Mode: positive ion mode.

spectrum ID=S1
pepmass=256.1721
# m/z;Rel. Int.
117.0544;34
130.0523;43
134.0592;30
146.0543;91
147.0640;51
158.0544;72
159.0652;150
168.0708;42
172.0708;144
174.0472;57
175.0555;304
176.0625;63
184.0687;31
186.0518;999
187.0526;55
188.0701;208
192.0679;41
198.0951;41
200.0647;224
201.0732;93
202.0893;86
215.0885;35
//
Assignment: Ion formula probably C17H22NO+. This scan alone may not settle the call. Some main peaks are unassigned, so the spectrum may be mixed. Elutes at 256 s.

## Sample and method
Organism: Pseudomonas aeruginosa
Instrument: microTOF LC
Study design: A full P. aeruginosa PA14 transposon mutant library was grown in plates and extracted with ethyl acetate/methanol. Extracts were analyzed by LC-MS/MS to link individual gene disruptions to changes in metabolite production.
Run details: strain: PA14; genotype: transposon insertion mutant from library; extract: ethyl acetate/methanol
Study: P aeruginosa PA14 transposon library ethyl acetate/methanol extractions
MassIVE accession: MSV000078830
